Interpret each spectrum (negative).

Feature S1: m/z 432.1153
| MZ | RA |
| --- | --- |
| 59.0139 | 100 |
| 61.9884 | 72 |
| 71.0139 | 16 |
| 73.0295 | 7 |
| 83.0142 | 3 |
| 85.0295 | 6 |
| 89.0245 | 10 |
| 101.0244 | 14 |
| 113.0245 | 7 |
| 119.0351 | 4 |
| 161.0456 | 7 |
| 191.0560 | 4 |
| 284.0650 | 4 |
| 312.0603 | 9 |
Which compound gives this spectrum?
Small ions: 161.0456 C6H9O5-, 113.0245 C5H5O3-, 101.0244 C4H5O3-, 89.0245 C3H5O3-, 85.0295 C4H5O2-, 73.0295 C3H5O2-, 71.0139 C3H3O2-, 59.0139 C2H3O2-. Energy setting: 27.5.

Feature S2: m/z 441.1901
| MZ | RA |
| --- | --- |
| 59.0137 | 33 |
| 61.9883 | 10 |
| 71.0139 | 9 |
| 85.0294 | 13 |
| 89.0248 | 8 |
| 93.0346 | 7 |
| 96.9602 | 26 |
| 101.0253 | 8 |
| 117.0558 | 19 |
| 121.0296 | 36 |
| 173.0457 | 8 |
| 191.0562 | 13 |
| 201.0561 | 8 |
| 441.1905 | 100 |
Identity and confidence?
Small ions: 173.0457 C7H9O5-, 117.0558 C5H9O3-, 93.0346 C6H5O-, 89.0248 C3H5O3-, 85.0294 C4H5O2-, 71.0139 C3H3O2-, 59.0137 C2H3O2-. Energy setting: 27.5.

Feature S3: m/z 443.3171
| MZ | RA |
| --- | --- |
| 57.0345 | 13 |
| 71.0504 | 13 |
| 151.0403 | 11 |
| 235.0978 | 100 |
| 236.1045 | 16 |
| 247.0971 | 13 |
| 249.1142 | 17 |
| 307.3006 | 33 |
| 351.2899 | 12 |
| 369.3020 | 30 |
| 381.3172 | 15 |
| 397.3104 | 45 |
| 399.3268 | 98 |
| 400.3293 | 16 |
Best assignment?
Precursor loses CO2 to 399.3268. Small ions: 71.0504 C4H7O-, 57.0345 C3H5O-. Energy setting: 27.5.

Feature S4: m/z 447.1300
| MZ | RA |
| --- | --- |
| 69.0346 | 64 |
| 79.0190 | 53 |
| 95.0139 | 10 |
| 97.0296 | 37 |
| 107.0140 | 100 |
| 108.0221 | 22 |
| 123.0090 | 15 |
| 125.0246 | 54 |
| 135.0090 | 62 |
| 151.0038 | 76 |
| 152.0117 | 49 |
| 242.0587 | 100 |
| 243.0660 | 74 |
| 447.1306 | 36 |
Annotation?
[M-H]- of C22H24O10; a weak lead is CC(=O)OC1C(Oc2ccc(O)cc2C(=O)OCc2ccccc2)OC(CO)C(O)C1O or something close to it. Class: Organooxygen compounds. Confidence 0.52. Energy setting: 27.5.
Peak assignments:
  447.1306: precursor
  243.0660: C14H11O4-
  242.0587: C14H10O4-•
  152.0117: C7H4O4-•
  125.0246: C6H5O3-
  108.0221: C6H4O2-•
  97.0296: C5H5O2-
  95.0139: C5H3O2-
  79.0190: C5H3O-
  69.0346: C4H5O-

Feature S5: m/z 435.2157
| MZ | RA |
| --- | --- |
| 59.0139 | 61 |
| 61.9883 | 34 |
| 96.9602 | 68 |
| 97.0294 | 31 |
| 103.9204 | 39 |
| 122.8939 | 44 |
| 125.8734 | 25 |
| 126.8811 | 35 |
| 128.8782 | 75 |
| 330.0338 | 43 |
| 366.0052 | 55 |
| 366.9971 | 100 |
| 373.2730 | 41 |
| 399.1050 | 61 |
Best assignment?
Small ions: 97.0294 C5H5O2-, 59.0139 C2H3O2-. Energy setting: 27.5.

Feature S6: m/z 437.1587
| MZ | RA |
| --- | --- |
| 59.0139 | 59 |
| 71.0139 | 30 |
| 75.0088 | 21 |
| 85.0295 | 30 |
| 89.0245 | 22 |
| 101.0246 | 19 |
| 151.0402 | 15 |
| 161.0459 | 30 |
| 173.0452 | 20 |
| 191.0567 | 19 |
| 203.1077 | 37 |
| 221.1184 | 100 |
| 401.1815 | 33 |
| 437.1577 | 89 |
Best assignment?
C19H30ClO9-; most likely C19H30O9 as [M+Cl]-. No structure assigned. Confidence 0.74. Energy setting: 27.5.
Peak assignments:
  437.1577: precursor
  401.1815: C19H29O9- loss of HCl
  221.1184: C13H17O3-
  203.1077: C13H15O2-
  191.0567: C7H11O6-
  173.0452: C7H9O5-
  161.0459: C6H9O5-
  151.0402: C8H7O3-
  101.0246: C4H5O3-
  89.0245: C3H5O3-
  85.0295: C4H5O2-
  75.0088: C2H3O3-
  71.0139: C3H3O2-
  59.0139: C2H3O2-

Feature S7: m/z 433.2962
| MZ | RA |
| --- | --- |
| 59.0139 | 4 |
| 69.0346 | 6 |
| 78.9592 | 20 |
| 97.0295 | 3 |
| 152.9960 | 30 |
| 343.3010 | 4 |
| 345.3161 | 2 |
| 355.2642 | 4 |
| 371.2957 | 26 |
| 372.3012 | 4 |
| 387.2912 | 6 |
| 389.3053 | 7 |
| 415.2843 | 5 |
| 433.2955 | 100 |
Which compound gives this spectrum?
Precursor loses CH2O2 to 387.2912. Small ions: 97.0295 C5H5O2-, 69.0346 C4H5O-, 59.0139 C2H3O2-. Energy setting: 27.5.

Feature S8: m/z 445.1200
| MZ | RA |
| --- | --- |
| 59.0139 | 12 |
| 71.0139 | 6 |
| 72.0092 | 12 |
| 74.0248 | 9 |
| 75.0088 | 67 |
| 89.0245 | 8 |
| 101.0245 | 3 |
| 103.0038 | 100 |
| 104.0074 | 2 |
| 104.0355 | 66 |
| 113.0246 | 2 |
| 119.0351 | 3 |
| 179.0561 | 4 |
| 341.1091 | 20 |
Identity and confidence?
Ranked ion formulas (unconfirmed): C28H17N2O4- 0.70. The first would be C28H18N2O4 as [M-H]-. Assuming C28H17N2O4-: fragment formulas: 341.1091 C25H13N2-, 103.0038 C3H3O4-, 75.0088 C2H3O3-, 74.0248 C2H4NO2-, 72.0092 C2H2NO2-, 71.0139 C3H3O2-, 59.0139 C2H3O2-. Energy setting: 27.5.

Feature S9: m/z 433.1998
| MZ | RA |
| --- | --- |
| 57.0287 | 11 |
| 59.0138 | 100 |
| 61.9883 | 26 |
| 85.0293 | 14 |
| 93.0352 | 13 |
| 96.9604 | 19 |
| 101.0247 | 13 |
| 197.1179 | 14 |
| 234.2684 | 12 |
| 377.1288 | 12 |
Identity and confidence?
Small ions: 101.0247 C4H5O3-, 93.0352 C6H5O-, 85.0293 C4H5O2-, 59.0138 C2H3O2-. Energy setting: 27.5.

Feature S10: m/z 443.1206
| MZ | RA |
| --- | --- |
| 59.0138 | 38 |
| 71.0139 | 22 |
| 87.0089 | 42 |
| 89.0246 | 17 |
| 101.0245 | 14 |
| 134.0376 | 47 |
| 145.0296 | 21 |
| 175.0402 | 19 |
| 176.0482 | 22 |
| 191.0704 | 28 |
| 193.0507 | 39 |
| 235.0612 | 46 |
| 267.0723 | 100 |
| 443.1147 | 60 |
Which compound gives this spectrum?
Ranked ion formulas (unconfirmed): C19H23O12- 0.75. The first would be C19H24O12 as [M-H]-. Assuming C19H23O12-: peaks explained: 267.0723 C9H15O9-, 235.0612 C12H11O5-, 193.0507 C10H9O4-, 175.0402 C10H7O3-, 145.0296 C9H5O2-, 101.0245 C4H5O3-, 89.0246 C3H5O3-, 87.0089 C3H3O3-, 71.0139 C3H3O2-, 59.0138 C2H3O2-. Energy setting: 27.5.

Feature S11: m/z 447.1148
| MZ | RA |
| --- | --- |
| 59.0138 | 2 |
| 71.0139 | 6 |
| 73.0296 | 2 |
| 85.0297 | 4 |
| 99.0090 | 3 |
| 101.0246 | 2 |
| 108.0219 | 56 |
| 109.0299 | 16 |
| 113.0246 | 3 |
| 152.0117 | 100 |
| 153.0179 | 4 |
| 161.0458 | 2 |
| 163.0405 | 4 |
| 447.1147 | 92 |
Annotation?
[M-H]- of C18H24O13; a weak lead is O=C(O)c1cc(OC2OC(CO)C(O)C(O)C2OC2OCC(O)(CO)C2O)ccc1O or something close to it. Class: Organooxygen compounds. Confidence 0.64. Energy setting: 27.5.
Peak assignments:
  447.1147: precursor
  152.0117: C7H4O4-•
  109.0299: C6H5O2-
  108.0219: C6H4O2-•
  71.0139: C3H3O2-
Chance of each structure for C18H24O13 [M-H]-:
  O=C(O)c1cc(OC2OC(CO)C(O)C(O)C2OC2OCC(O)(CO)C2O)ccc1O, p=0.64
  not listed, p=0.36

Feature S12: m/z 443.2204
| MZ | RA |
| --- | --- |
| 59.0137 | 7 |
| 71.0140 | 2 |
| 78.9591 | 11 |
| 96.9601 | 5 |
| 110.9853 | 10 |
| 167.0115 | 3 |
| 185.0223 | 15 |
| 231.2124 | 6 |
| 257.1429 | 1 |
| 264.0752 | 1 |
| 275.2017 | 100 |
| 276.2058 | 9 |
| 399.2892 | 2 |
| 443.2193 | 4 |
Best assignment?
C22H36O7P-; most likely C22H37O7P as [M-H]-. No structure assigned. Class: Glycerophospholipids. Confidence 0.81. Energy setting: 27.5.
Peak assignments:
  443.2193: precursor
  275.2017: C18H27O2- loss of C4H9O5P
  231.2124: C17H27-
  185.0223: C4H10O6P-
  110.9853: CH4O4P-
  78.9591: O3P-
  59.0137: C2H3O2-
Chance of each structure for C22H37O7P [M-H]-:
  CCC=CCC=CCC=CCC=CCCCCC(=O)OCC(O)COP(=O)(O)OC (in silico), p=0.12
  CCC=CCC=CCC=CCC=CCCCCC(=O)OC(CO)COP(=O)(O)OC (in silico), p=0.06
  not listed, p=0.82

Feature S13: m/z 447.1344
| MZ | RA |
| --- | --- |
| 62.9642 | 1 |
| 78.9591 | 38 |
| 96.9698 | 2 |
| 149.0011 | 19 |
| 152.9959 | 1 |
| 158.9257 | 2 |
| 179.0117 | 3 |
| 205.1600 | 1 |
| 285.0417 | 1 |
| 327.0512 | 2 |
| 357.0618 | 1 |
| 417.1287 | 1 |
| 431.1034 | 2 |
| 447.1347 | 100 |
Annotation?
Best ion formula, uncertain: C19H29O8P2-. Confidence 0.57. Energy setting: 27.5.
Peak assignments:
  447.1347: precursor
  431.1034: C18H25O8P2- loss of CH4
  179.0117: C5H8O5P-
  149.0011: C4H6O4P-
  96.9698: H2O4P-
  78.9591: O3P-
Chance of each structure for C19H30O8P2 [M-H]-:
  CC(C)(C)c1ccc(OP2(=O)OCC3(COP(=O)(O)OC3)CO2)c(C(C)(C)C)c1, p=0.47
  not listed, p=0.53

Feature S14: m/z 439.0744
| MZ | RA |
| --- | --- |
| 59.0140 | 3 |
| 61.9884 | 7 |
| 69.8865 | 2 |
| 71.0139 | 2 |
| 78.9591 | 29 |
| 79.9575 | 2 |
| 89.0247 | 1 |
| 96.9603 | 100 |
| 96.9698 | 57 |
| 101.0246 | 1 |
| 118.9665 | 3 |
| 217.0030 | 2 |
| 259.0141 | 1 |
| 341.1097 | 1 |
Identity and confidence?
Ranked ion formulas (unconfirmed): C19H20ClN2O6S- 0.10. Energy setting: 27.5.

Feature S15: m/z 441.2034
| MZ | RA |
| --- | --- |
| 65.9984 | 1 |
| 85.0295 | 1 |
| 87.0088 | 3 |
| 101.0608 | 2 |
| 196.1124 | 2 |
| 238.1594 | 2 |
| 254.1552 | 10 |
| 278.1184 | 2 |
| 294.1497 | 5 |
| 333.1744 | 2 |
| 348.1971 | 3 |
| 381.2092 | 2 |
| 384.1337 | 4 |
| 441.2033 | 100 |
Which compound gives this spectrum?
Small ions: 101.0608 C5H9O2-, 87.0088 C3H3O3-, 85.0295 C4H5O2-. Energy setting: 27.5.

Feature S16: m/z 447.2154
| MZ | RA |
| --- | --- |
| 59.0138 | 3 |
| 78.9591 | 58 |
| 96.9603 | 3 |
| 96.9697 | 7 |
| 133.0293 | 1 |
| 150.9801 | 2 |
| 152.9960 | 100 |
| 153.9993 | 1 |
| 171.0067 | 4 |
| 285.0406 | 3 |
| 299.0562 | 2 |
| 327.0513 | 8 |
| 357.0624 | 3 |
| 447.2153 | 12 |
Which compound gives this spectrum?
Probably LPA 18:3;O, C21H37O8P, as [M-H]-. Confidence 0.80. Energy setting: 27.5.
Peak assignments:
  447.2153: precursor
  171.0067: C3H8O6P-
  152.9960: C3H6O5P-
  96.9697: H2O4P-
  78.9591: O3P-

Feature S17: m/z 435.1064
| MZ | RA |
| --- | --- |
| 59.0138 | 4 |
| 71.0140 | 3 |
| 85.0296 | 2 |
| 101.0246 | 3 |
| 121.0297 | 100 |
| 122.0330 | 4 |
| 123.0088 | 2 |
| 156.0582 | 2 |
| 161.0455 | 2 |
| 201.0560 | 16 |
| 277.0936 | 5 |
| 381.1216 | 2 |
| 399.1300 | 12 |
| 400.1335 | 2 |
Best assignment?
Best ion formula, uncertain: C18H24ClO10-. Confidence 0.79. Energy setting: 27.5.
Peak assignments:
  399.1300: C18H23O10- loss of HCl
  277.0936: C11H17O8- loss of C7H7ClO2
  201.0560: C12H9O3-
  121.0297: C7H5O2-
  59.0138: C2H3O2-

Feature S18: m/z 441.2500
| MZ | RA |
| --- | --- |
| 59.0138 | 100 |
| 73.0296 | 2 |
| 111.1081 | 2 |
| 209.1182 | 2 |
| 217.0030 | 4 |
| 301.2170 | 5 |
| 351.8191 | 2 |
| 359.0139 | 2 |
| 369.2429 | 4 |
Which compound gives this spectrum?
Best ion formula, uncertain: C23H37O8-. Confidence 0.78. Energy setting: 27.5.
Peak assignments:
  301.2170: C20H29O2- loss of C3H8O6
  59.0138: C2H3O2-

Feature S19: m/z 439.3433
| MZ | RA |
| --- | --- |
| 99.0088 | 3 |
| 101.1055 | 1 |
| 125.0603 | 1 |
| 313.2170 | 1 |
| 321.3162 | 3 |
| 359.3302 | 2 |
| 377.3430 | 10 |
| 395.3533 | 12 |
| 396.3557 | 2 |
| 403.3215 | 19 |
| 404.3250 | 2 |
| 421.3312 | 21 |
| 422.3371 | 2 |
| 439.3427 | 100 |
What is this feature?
C26H47O5-; most likely C26H48O5 as [M-H]-. No structure assigned. Class: Fatty Acyls. Confidence 0.97. Energy setting: 27.5.
Peak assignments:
  439.3427: precursor
  403.3215: C26H43O3- loss of 2 H2O
  395.3533: C25H47O3- loss of CO2
  377.3430: C25H45O2- loss of CH2O3
  321.3162: C22H41O- loss of C4H6O4
  125.0603: C7H9O2-
  99.0088: C4H3O3-

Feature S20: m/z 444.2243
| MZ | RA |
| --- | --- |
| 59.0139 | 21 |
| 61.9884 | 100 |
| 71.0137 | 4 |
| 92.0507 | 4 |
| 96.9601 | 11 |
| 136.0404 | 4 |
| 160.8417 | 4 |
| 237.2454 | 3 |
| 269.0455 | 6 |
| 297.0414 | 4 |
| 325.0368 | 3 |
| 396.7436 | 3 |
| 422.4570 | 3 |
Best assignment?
Ranked ion formulas (unconfirmed): C21H34NO9- 0.85. Assuming C21H34NO9-: fragment formulas: 92.0507 C6H6N-, 71.0137 C3H3O2-, 59.0139 C2H3O2-. Energy setting: 27.5.

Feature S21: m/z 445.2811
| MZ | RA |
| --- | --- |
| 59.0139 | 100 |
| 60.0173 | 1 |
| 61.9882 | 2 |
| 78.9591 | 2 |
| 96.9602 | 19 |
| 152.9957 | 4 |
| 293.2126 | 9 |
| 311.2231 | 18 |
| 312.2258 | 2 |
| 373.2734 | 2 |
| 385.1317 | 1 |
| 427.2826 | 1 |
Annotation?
Best ion formula, uncertain: C23H41O8-. Confidence 0.73. Energy setting: 27.5.
Peak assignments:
  311.2231: C18H31O4- loss of C5H10O4
  293.2126: C18H29O3- loss of C5H12O5
  59.0139: C2H3O2-

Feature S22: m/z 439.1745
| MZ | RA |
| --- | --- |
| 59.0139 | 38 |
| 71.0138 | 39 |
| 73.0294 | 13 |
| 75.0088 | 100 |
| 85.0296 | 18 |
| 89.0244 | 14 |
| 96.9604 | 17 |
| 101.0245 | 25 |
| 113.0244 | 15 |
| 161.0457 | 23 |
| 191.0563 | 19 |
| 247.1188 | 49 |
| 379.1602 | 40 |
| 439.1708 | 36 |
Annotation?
Small ions: 161.0457 C6H9O5-, 113.0244 C5H5O3-, 101.0245 C4H5O3-, 89.0244 C3H5O3-, 85.0296 C4H5O2-, 75.0088 C2H3O3-, 73.0294 C3H5O2-, 71.0138 C3H3O2-, 59.0139 C2H3O2-. Energy setting: 27.5.

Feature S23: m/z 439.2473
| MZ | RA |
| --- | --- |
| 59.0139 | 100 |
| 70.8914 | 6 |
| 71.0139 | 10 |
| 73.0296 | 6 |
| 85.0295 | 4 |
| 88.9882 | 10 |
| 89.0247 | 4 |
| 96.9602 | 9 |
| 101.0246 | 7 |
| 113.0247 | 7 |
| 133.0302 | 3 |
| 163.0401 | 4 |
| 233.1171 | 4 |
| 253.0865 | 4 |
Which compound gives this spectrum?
Small ions: 113.0247 C5H5O3-, 101.0246 C4H5O3-, 73.0296 C3H5O2-, 71.0139 C3H3O2-, 59.0139 C2H3O2-. Energy setting: 27.5.

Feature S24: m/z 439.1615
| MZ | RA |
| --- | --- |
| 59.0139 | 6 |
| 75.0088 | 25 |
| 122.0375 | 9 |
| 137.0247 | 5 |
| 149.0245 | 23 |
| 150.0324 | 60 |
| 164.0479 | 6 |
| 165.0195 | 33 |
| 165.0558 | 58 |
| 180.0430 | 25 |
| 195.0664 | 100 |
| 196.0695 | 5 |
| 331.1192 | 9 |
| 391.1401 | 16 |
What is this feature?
[M-H]- of C21H28O10; best candidate, uncertain: COc1cc(C(O)C(CO)Oc2c(OC)cc(C(O)C(O)CO)cc2OC)ccc1O. Confidence 0.64. Energy setting: 27.5.
Peak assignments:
  391.1401: C20H23O8- loss of CH4O2
  331.1192: C18H19O6- loss of C3H8O4
  195.0664: C10H11O4-
  180.0430: C9H8O4-•
  165.0558: C9H9O3-
  165.0195: C8H5O4-
  150.0324: C8H6O3-•
  149.0245: C8H5O3-
  137.0247: C7H5O3-
  75.0088: C2H3O3-
  59.0139: C2H3O2-
Chance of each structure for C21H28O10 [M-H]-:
  COc1cc(C(O)C(CO)Oc2c(OC)cc(C(O)C(O)CO)cc2OC)ccc1O, p=0.64
  not listed, p=0.36

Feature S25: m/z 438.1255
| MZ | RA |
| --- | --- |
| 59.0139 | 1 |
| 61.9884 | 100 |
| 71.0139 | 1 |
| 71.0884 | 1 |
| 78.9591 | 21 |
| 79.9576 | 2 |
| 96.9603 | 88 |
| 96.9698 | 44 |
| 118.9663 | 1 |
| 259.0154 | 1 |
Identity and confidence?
Ranked ion formulas (unconfirmed): C20H25ClN3O4S- 0.08. Energy setting: 27.5.

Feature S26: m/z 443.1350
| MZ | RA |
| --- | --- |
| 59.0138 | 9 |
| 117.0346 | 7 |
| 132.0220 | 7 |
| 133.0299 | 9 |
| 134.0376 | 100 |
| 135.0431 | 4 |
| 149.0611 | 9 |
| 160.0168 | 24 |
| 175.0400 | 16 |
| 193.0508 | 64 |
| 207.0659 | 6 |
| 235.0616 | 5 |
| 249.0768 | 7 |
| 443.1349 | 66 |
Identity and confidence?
[M-H]- of C23H24O9; probably Diferuloyl glycerol, COc1cc(C=CC(=O)OCC(O)COC(=O)C=Cc2ccc(O)c(OC)c2)ccc1O or a near isomer. Class: Cinnamic acids and derivatives. Confidence 0.80. Energy setting: 27.5.
Peak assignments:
  443.1349: precursor
  249.0768: C13H13O5- loss of C10H10O4
  235.0616: C12H11O5-
  207.0659: C11H11O4-
  193.0508: C10H9O4-
  175.0400: C10H7O3-
  149.0611: C9H9O2-
  134.0376: C8H6O2-•
  133.0299: C8H5O2-
  117.0346: C8H5O-
  59.0138: C2H3O2-
Chance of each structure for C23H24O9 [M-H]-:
  Diferuloyl glycerol, COc1cc(C=CC(=O)OCC(O)COC(=O)C=Cc2ccc(O)c(OC)c2)ccc1O, p=0.13
  not listed, p=0.87

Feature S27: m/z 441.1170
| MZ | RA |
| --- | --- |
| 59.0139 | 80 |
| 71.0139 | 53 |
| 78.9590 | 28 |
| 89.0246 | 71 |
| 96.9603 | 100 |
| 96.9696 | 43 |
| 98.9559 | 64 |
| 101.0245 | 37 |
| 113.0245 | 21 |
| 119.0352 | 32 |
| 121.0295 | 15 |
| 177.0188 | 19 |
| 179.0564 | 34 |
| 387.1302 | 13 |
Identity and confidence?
Small ions: 119.0352 C4H7O4-, 113.0245 C5H5O3-, 101.0245 C4H5O3-, 89.0246 C3H5O3-, 71.0139 C3H3O2-, 59.0139 C2H3O2-. Energy setting: 27.5.

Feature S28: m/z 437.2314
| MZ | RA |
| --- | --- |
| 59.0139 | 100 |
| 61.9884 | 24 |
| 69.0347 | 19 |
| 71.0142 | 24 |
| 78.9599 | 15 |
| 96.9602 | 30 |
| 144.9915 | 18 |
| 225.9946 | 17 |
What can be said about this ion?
Small ions: 71.0142 C3H3O2-, 69.0347 C4H5O-, 59.0139 C2H3O2-. Energy setting: 27.5.

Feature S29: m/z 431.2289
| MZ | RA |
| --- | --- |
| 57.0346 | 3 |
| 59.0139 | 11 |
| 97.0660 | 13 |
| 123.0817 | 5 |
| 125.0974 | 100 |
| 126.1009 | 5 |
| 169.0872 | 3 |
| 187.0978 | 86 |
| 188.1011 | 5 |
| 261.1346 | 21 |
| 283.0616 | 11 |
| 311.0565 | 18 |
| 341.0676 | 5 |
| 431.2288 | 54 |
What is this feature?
Best ion formula, uncertain: C21H35O9-. Energy setting: 27.5.
Peak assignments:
  431.2288: precursor
  261.1346: C12H21O6- loss of C9H14O3
  187.0978: C9H15O4-
  125.0974: C8H13O-
  123.0817: C8H11O-
  97.0660: C6H9O-
  59.0139: C2H3O2-

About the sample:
Source given for the study: Phyllostachys edulis
Instrument: Q Exactive
Project: Reference metabolome of Phyllostachys edulis, several tissues, redundant spectra removed
